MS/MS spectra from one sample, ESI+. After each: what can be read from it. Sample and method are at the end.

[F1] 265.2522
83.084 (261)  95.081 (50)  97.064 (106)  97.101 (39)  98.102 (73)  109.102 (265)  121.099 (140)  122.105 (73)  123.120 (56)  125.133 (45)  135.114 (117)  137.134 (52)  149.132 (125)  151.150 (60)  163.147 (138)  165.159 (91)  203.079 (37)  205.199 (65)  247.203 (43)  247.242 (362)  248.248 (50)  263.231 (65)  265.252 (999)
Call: Ion formula C18H33O+; adduct and structure open. This scan alone may not settle the call. Observed at 463 s.

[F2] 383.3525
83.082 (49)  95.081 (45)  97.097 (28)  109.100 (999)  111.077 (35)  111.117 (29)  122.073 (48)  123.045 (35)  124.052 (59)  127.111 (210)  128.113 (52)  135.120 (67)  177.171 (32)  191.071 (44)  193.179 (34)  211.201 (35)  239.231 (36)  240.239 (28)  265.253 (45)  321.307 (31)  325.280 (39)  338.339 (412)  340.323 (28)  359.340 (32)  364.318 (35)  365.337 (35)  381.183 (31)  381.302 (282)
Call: Ion C24H47O3+, likely [M+H]+ of C24H46O3; structure open. Observed at 468 s.
Annotated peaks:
265.253 = C18H33O+
127.111 = C8H15O+
109.100 = C8H13+

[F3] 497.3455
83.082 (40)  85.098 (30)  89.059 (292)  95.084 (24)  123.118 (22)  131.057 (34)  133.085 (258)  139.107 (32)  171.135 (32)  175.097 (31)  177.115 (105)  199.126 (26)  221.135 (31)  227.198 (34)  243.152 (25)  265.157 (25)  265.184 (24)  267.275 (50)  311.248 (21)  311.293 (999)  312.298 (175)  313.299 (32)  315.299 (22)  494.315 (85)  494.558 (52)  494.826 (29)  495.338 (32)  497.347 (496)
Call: Tentative composition C28H49O7+. This scan alone may not settle the call. Observed at 471 s.
Annotated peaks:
497.347 = C28H49O7+ precursor
311.293 = C20H39O2+

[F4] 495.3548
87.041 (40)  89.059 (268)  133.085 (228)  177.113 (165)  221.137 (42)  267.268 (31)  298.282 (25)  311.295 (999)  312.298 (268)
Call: Tentative composition C24H52N2O6P+. This scan alone may not settle the call. Observed at 472 s.
Annotated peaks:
311.295 = C20H39O2+

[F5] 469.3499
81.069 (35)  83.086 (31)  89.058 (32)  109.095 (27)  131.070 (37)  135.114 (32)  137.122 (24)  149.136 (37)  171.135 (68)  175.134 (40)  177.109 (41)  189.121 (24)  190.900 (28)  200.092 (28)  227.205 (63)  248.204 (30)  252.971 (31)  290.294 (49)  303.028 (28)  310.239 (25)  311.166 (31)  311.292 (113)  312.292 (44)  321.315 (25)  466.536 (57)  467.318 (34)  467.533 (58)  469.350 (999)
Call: By mass alone: 83.086 C6H11+, 81.069 C6H9+. Observed at 472 s.

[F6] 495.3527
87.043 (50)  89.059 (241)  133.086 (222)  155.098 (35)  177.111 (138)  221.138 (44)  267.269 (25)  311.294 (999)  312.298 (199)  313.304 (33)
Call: Tentative composition C24H52N2O6P+. This scan alone may not settle the call. Observed at 473 s.
Annotated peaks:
311.294 = C20H39O2+
87.043 = C4H7O2+

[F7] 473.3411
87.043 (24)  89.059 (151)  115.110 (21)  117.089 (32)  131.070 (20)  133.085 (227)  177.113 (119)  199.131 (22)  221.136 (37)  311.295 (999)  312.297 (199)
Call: [M+Na]+ of C31H46O2; probably Phylloquinone, CC(=CCC1=C(C)C(=O)c2ccccc2C1=O)CCCC(C)CCCC(C)CCCC(C)C or a near isomer. This scan alone may not settle the call. Observed at 474 s.
Possible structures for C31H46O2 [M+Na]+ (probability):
Phylloquinone, CC(=CCC1=C(C)C(=O)c2ccccc2C1=O)CCCC(C)CCCC(C)CCCC(C)C (0.41)
none of these (0.59)
Annotated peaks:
311.295 = C20H39O2+

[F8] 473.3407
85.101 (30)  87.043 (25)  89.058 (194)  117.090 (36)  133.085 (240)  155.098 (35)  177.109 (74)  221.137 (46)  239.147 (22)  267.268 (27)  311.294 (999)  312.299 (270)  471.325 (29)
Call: [M+Na]+ of C31H46O2; a weak lead is Phylloquinone, CC(=CCC1=C(C)C(=O)c2ccccc2C1=O)CCCC(C)CCCC(C)CCCC(C)C or something close to it. This scan alone may not settle the call. Observed at 475 s.
Possible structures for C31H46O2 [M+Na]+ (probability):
Phylloquinone, CC(=CCC1=C(C)C(=O)c2ccccc2C1=O)CCCC(C)CCCC(C)CCCC(C)C (0.53)
none of these (0.47)
Annotated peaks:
311.294 = C20H39O2+

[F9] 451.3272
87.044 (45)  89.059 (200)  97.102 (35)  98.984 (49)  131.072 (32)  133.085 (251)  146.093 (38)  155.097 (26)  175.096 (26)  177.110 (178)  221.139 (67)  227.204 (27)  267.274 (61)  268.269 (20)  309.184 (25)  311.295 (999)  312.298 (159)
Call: By mass alone: 89.059 C4H9O2+. Ranked ion formulas (unconfirmed): C23H47O8+, score 0.39. Observed at 475 s.

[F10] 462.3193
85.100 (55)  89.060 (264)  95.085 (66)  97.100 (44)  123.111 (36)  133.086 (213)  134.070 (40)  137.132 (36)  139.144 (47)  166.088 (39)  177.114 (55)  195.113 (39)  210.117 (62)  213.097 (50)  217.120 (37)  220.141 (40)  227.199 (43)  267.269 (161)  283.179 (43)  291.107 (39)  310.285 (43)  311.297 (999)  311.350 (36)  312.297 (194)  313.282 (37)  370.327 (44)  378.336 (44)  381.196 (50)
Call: Tentative composition C27H44NO5+. This scan alone may not settle the call. Observed at 475 s.

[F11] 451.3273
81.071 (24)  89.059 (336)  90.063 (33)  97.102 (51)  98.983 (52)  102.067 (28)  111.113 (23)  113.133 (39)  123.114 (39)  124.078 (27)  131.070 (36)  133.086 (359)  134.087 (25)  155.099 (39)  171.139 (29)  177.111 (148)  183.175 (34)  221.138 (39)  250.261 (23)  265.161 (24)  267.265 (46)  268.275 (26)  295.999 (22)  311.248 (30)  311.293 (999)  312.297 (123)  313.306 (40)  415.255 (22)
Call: Ranked ion formulas (unconfirmed): C23H47O8+, score 0.55. The first would be C23H46O8 as [M+H]+. If C23H47O8+: assigned ions: 311.293 C20H39O2+, 133.086 C6H13O3+, 89.059 C4H9O2+. Observed at 476 s.

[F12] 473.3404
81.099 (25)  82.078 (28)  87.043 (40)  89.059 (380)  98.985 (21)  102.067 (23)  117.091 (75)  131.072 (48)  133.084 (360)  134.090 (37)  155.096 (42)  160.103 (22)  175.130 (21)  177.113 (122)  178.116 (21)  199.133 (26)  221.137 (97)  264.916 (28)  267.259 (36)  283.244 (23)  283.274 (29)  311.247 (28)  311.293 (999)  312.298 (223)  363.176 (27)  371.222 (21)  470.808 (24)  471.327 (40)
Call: [M+Na]+ of C31H46O2; a weak lead is Phylloquinone, CC(=CCC1=C(C)C(=O)c2ccccc2C1=O)CCCC(C)CCCC(C)CCCC(C)C or something close to it. This scan alone may not settle the call. Observed at 476 s.
Possible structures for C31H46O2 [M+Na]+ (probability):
Phylloquinone, CC(=CCC1=C(C)C(=O)c2ccccc2C1=O)CCCC(C)CCCC(C)CCCC(C)C (0.54)
none of these (0.46)
Annotated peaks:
311.293 = C20H39O2+
117.091 = C6H13O2+

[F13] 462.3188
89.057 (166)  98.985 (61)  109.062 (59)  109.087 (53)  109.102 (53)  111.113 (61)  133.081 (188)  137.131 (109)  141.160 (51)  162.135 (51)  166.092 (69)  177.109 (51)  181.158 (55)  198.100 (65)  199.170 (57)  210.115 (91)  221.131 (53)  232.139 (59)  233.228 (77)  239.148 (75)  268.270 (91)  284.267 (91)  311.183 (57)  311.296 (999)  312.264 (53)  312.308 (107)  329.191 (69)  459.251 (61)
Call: Tentative composition C27H44NO5+. This scan alone may not settle the call. Observed at 476 s.

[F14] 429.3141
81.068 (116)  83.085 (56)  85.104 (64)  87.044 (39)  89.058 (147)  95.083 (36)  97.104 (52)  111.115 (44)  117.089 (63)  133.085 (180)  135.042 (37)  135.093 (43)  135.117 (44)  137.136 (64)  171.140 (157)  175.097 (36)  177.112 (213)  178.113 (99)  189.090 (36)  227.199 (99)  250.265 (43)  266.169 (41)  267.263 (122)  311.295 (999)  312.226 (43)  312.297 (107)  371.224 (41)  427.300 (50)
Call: Tentative composition C26H41N2O3+. This scan alone may not settle the call. Observed at 477 s.

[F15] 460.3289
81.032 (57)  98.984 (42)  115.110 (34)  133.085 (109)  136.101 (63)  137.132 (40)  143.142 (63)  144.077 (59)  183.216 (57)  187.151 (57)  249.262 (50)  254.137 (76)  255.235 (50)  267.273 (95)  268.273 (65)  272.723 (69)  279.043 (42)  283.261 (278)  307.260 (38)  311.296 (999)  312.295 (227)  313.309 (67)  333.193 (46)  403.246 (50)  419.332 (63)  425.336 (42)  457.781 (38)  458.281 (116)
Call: Tentative composition C24H46NO7+. This scan alone may not settle the call. Observed at 477 s.

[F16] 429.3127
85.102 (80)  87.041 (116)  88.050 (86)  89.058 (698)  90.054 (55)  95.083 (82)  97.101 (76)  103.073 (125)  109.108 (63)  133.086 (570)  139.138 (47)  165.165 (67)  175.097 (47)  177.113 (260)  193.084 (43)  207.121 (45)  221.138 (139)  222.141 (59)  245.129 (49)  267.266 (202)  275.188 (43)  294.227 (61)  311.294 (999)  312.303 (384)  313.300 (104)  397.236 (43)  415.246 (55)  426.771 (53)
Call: Tentative composition C26H41N2O3+. This scan alone may not settle the call. Observed at 478 s.

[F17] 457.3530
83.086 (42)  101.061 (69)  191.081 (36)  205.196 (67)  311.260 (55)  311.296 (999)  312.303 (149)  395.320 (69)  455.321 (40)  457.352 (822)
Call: Tentative composition C26H49O6+. Observed at 483 s.
Possible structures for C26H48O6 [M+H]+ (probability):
6-(2-octadecanoyloxyethoxy)-6-oxohexanoic acid, CCCCCCCCCCCCCCCCCC(=O)OCCOC(=O)CCCCC(=O)O (0.36)
none of these (0.64)
Annotated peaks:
457.352 = C26H49O6+ precursor
311.296 = C20H39O2+
83.086 = C6H11+

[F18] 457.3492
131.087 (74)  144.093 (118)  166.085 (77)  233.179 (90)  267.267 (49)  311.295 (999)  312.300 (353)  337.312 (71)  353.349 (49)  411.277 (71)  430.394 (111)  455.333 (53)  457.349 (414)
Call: Tentative composition C26H49O6+. Observed at 485 s.
Possible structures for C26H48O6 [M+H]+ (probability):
6-(2-octadecanoyloxyethoxy)-6-oxohexanoic acid, CCCCCCCCCCCCCCCCCC(=O)OCCOC(=O)CCCCC(=O)O (0.46)
none of these (0.54)
Annotated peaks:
457.349 = C26H49O6+ precursor
311.295 = C20H39O2+
267.267 = C18H35O+
144.093 = C11H12+•

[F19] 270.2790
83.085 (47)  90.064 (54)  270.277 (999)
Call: Ion formula C17H36NO+; adduct and structure open. This scan alone may not settle the call. Observed at 486 s.

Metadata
Organism: Homo sapiens
Mass spectrometer: maXis impact HD
Study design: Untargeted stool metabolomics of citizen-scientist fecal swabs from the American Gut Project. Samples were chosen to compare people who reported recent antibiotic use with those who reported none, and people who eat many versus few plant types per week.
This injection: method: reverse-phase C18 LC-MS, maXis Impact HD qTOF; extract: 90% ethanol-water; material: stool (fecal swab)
Data set: American Gut Phase 1 - Metabolomics
Tags: human, stool, fecal, metabolome
Repository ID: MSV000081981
